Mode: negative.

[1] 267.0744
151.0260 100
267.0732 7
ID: Best ion formula, uncertain: C10H11N4O5-. (p = 0.66). Energy setting: 30.
Assigned peaks: 267.0732 C10H11N4O5- (precursor); 151.0260 C5H3N4O2-

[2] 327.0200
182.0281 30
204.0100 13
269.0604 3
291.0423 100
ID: Formula candidates: C14H13ClO5P-, score 0.12. Neutral losses: HCl to 291.0423. Energy setting: 20.

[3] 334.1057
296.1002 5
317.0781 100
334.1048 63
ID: Formula candidates: C15H16N3O6-, score 0.89. Top candidate: [M-H]- of C15H17N3O6. Neutral losses: NH3 to 317.0781. Energy setting: 15.

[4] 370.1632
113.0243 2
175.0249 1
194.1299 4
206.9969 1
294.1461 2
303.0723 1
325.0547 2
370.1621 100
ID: Neutral losses: C6H8O6 to 194.1299. Low-mass fragments fit 113.0243 C5H5O3-. Often a marker: 113.0243 (hexuronic acid or hexose fragment); isomers are possible. Energy setting: 15.

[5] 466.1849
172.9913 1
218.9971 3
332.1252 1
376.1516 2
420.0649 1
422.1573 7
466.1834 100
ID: Likely formula C21H29N3O9 ([M-H]-, ion C21H28N3O9-). This scan alone may not settle the call. (p = 0.89). Energy setting: 15.
Assigned peaks: 466.1834 C21H28N3O9- (precursor); 422.1573 C19H24N3O8-; 376.1516 C18H22N3O6-; 332.1252 C16H18N3O5-

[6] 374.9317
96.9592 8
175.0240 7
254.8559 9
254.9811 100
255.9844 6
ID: Reads as inorganic or metal-containing ion. (p = 0.80). Energy setting: 20.

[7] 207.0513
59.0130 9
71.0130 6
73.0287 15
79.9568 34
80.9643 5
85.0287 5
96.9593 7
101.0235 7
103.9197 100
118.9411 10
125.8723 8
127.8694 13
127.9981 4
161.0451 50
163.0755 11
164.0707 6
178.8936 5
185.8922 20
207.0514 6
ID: Ion formula C7H11O7-; adduct and structure open. Energy setting: 20.

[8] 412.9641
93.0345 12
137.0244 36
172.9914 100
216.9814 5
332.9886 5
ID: Formula candidates: C15H9O10S2-, score 0.39. Energy setting: 40.

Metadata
Source given for the study: Homo sapiens
Title: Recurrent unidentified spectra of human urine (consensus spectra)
